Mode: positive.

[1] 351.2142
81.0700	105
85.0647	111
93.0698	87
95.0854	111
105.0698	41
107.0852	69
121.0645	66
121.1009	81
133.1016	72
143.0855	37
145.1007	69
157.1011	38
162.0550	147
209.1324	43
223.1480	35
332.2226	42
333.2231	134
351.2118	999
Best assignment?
Small ions: 157.1011 C12H13+, 145.1007 C11H13+, 143.0855 C11H11+, 133.1016 C10H13+, 121.1009 C9H13+, 121.0645 C8H9O+, 107.0852 C8H11+, 105.0698 C8H9+, 95.0854 C7H11+, 93.0698 C7H9+, 85.0647 C5H9O+, 81.0700 C6H9+. Retention time: 4.1 min.

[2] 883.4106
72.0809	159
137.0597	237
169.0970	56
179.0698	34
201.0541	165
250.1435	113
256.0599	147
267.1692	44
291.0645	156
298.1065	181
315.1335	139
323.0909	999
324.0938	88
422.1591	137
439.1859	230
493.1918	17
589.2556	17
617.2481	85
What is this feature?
Small ions: 169.0970 C8H13N2O2+, 72.0809 C4H10N+. Retention time: 4.0 min.

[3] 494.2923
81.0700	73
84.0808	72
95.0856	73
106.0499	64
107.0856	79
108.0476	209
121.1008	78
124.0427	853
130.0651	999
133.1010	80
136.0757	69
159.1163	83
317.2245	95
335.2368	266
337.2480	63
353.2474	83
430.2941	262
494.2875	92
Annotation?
Ion formula probably C27H44NO5S+. This scan alone may not settle the call. Retention time: 4.0 min.
Structure candidates for C27H43NO5S [M+H]+, most likely first: CC(CCC(=O)NCCS(C)=O)C1CCC2C3C(=O)CC4CC(O)CCC4(C)C3CC(=O)C12C (in silico), p=0.10 | not listed, p=0.90
Fragment ions: m/z 81.0700 C6H9+ | m/z 84.0808 C5H10N+ | m/z 95.0856 C7H11+ | m/z 106.0499 C3H8NO3+ | m/z 107.0856 C8H11+ | m/z 108.0476 C3H10NOS+ | m/z 121.1008 C9H13+ | m/z 124.0427 C3H10NO2S+ | m/z 130.0651 C9H8N+ | m/z 133.1010 C10H13+ | m/z 136.0757 C8H10NO+ | m/z 159.1163 C12H15+ | m/z 335.2368 C24H31O+ | m/z 353.2474 C24H33O2+ | m/z 430.2941 C26H40NO4+ (loss of CH4OS) | m/z 494.2875 precursor

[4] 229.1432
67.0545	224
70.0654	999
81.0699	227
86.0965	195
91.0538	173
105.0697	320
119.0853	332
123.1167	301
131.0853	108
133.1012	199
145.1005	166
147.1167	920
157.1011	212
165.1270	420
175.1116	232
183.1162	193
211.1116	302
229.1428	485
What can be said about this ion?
Neutral losses: 3 H2O to 175.1116, CH2O2 + H2O to 165.1270. Small ions: 123.1167 C9H15+, 86.0965 C5H12N+, 81.0699 C6H9+, 70.0654 C4H8N+, 67.0545 C5H7+. Possible markers: 86.0965 (leucine or isoleucine immonium), 70.0654 (proline immonium). Retention time: 4.1 min.

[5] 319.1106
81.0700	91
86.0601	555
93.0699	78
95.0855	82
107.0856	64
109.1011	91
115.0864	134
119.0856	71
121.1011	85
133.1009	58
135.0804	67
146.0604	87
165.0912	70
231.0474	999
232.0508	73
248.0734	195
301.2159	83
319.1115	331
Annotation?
Tentative formulas, best first: C16H19N2O3S+, score 0.81; C10H20N2NaO8+, score 0.09. Top candidate: [M+H]+ of C16H18N2O3S. Assuming C16H19N2O3S+: peaks explained: 248.0734 C13H14NO2S+, 231.0474 C13H11O2S+, 165.0912 C10H13O2+, 146.0604 C9H8NO+, 135.0804 C9H11O+, 133.1009 C10H13+, 121.1011 C9H13+, 119.0856 C9H11+, 115.0864 C5H11N2O+, 109.1011 C8H13+, 107.0856 C8H11+, 95.0855 C7H11+, 93.0699 C7H9+, 86.0601 C4H8NO+, 81.0700 C6H9+. Retention time: 4.1 min.

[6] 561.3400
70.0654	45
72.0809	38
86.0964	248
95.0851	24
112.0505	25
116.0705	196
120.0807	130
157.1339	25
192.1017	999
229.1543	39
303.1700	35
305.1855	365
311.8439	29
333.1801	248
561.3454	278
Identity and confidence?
Small ions: 120.0807 C8H10N+, 116.0705 C5H10NO2+, 86.0964 C5H12N+. Possible markers: 86.0964 (leucine or isoleucine immonium). Retention time: 4.1 min.

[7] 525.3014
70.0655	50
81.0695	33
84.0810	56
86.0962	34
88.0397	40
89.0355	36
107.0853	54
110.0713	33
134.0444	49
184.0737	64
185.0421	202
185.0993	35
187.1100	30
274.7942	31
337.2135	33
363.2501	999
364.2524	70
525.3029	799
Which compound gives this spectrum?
Neutral losses: C6H10O5 to 363.2501. Small ions: 107.0853 C8H11+, 84.0810 C5H10N+, 70.0655 C4H8N+. Retention time: 4.1 min.

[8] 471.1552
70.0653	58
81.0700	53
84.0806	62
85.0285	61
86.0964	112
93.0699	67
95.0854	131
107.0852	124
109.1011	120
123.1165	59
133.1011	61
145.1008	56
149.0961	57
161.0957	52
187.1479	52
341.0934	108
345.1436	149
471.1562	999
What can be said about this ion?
Tentative formulas, best first: C22H28N2NaO6S+, score 0.39; C27H23N2O6+, score 0.32. Small ions: 149.0961 C10H13O+, 145.1008 C11H13+, 133.1011 C10H13+, 123.1165 C9H15+, 109.1011 C8H13+, 107.0852 C8H11+, 95.0854 C7H11+, 93.0699 C7H9+, 86.0964 C5H12N+, 85.0285 C4H5O2+, 84.0806 C5H10N+, 81.0700 C6H9+, 70.0653 C4H8N+. Possible markers: 86.0964 (leucine or isoleucine immonium), 84.0806 (lysine or pipecolate immonium), 70.0653 (proline immonium). Retention time: 4.1 min.

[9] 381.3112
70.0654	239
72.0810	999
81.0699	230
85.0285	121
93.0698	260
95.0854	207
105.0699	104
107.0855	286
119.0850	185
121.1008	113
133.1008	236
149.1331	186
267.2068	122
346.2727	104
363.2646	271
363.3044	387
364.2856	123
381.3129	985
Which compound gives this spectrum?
Ion formula probably C22H41N2O3+. Retention time: 4.0 min.
Fragment ions: m/z 70.0654 C4H8N+ | m/z 72.0810 C4H10N+ | m/z 81.0699 C6H9+ | m/z 85.0285 C4H5O2+ | m/z 93.0698 C7H9+ | m/z 95.0854 C7H11+ | m/z 105.0699 C8H9+ | m/z 107.0855 C8H11+ | m/z 119.0850 C9H11+ | m/z 121.1008 C9H13+ | m/z 133.1008 C10H13+ | m/z 149.1331 C11H17+ | m/z 267.2068 C15H27N2O2+ | m/z 346.2727 C22H36NO2+ (loss of H2O + NH3) | m/z 364.2856 C22H38NO3+ (loss of NH3) | m/z 381.3129 precursor

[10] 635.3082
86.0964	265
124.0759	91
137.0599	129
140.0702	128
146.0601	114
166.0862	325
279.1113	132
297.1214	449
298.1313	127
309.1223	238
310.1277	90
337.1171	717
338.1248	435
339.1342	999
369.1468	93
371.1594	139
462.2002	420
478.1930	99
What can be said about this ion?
Likely formula C34H42N4O8 ([M+H]+, ion C34H43N4O8+). Class: Tetrapyrroles and derivatives. Retention time: 4.0 min.
Structure candidates for C34H42N4O8 [M+H]+, most likely first: CCC1=C(C)C(Cc2[nH]c(C3c4[nH]c(CC5NC(=O)C(C)=C5CCO)c(C)c4C(=O)C3C(=O)OC)c(CCC(=O)O)c2C)NC1=O (in silico), p=0.12 | not listed, p=0.88
Fragment ions: m/z 86.0964 C5H12N+ | m/z 124.0759 C7H10NO+ | m/z 137.0599 C8H9O2+ | m/z 140.0702 C7H10NO2+ | m/z 146.0601 C9H8NO+ | m/z 166.0862 C9H12NO2+ | m/z 297.1214 C14H19NO6+• | m/z 298.1313 C17H18N2O3+• | m/z 309.1223 C18H17N2O3+ | m/z 337.1171 C19H17N2O4+ | m/z 338.1248 C19H18N2O4+• | m/z 339.1342 C19H19N2O4+ | m/z 371.1594 C20H23N2O5+ | m/z 462.2002 C23H30N2O8+•

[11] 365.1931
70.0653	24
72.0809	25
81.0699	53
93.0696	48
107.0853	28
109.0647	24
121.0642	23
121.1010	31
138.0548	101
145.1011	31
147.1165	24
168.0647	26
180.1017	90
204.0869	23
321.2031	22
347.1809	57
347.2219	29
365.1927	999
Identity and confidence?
Tentative formulas, best first: C16H33N2O3S2+, score 0.38. Neutral losses: CO2 to 321.2031. Small ions: 147.1165 C11H15+, 145.1011 C11H13+, 138.0548 C7H8NO2+, 121.1010 C9H13+, 109.0647 C7H9O+, 107.0853 C8H11+, 93.0696 C7H9+, 81.0699 C6H9+, 72.0809 C4H10N+, 70.0653 C4H8N+. Possible markers: 70.0653 (proline immonium). Retention time: 4.0 min.

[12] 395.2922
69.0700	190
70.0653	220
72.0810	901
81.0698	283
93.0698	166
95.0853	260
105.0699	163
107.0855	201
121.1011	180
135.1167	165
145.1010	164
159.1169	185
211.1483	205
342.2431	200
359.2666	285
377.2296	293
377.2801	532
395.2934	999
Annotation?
Small ions: 159.1169 C12H15+, 145.1010 C11H13+, 135.1167 C10H15+, 121.1011 C9H13+, 107.0855 C8H11+, 105.0699 C8H9+, 95.0853 C7H11+, 93.0698 C7H9+, 81.0698 C6H9+, 72.0810 C4H10N+, 70.0653 C4H8N+, 69.0700 C5H9+. Possible markers: 70.0653 (proline immonium). Retention time: 4.0 min.

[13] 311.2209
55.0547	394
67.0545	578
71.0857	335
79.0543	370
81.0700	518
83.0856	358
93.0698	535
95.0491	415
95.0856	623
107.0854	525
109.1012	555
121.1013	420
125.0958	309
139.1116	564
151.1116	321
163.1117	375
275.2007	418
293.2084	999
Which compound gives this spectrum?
The ion is C18H31O4+. Retention time: 4.1 min.
Fragment ions: m/z 55.0547 C4H7+ | m/z 67.0545 C5H7+ | m/z 71.0857 C5H11+ | m/z 79.0543 C6H7+ | m/z 81.0700 C6H9+ | m/z 83.0856 C6H11+ | m/z 93.0698 C7H9+ | m/z 95.0491 C6H7O+ | m/z 95.0856 C7H11+ | m/z 107.0854 C8H11+ | m/z 109.1012 C8H13+ | m/z 121.1013 C9H13+ | m/z 125.0958 C8H13O+ | m/z 139.1116 C9H15O+ | m/z 151.1116 C10H15O+ | m/z 163.1117 C11H15O+ | m/z 275.2007 C18H27O2+ (loss of 2 H2O)

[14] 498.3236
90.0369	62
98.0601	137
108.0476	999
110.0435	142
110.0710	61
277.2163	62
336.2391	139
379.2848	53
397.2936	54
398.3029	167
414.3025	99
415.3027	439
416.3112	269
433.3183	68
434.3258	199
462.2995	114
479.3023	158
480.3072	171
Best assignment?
Likely formula C27H47NO5S ([M+H]+, ion C27H48NO5S+). Retention time: 4.0 min.
Structure candidates for C27H47NO5S [M+H]+, most likely first: CC(CCC(=O)NCCS(C)=O)C1CCC2C3C(O)CC4CC(O)CCC4(C)C3CC(O)C12C, p=0.20 | CC(CCC(=O)NCCS(C)=O)C1CCC2C3C(O)C(O)C4CC(O)CCC4(C)C3CCC12C (in silico), p=0.10 | not listed, p=0.70
Fragment ions: m/z 90.0369 C3H8NS+ | m/z 98.0601 C5H8NO+ | m/z 108.0476 C3H10NOS+ | m/z 277.2163 C18H29O2+ | m/z 379.2848 C23H39O4+ | m/z 397.2936 C23H41O5+ | m/z 414.3025 C23H44NO3S+ (loss of C4H4O2) | m/z 434.3258 C26H44NO4+ (loss of CH4OS)

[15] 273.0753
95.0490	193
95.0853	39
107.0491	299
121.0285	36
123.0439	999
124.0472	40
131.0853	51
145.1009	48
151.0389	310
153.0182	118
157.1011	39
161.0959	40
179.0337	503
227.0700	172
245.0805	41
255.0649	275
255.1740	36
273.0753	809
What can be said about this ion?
[M+H]+ of C15H12O5; best candidate, uncertain: BIDD:ER0071, O=C1c2c(O)cc(O)cc2OCC1c1ccc(O)cc1. Retention time: 4.0 min.
Structure candidates for C15H12O5 [M+H]+, most likely first: BIDD:ER0071, O=C1c2c(O)cc(O)cc2OCC1c1ccc(O)cc1, p=0.51 | 6-Hydroxydihydrodaidzein, O=C1c2cc(O)c(O)cc2OCC1c1ccc(O)cc1, p=0.18 | 8-Hydroxydihydrodaidzein, O=C1c2ccc(O)c(O)c2OCC1c1ccc(O)cc1, p=0.05 | 7,8-dihydroxy-3-(4-hydroxyphenyl)-3,4-dihydrochromen-2-one, O=C1Oc2c(ccc(O)c2O)CC1c1ccc(O)cc1, p=0.04 | not listed, p=0.22
Fragment ions: m/z 95.0490 C6H7O+ | m/z 107.0491 C7H7O+ | m/z 123.0439 C7H7O2+ | m/z 151.0389 C8H7O3+ | m/z 153.0182 C7H5O4+ | m/z 179.0337 C9H7O4+ (loss of C6H6O) | m/z 227.0700 C14H11O3+ (loss of CH2O2) | m/z 245.0805 C14H13O4+ (loss of CO) | m/z 255.0649 C15H11O4+ (loss of H2O) | m/z 273.0753 precursor

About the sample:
Organism or sample type: Homo sapiens
Mass spectrometer: Q Exactive
Preparation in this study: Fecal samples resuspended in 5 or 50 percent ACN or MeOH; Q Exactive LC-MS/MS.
Sample metadata: material: feces; extract: 50% methanol
Data set: Fecal characterization test dataset
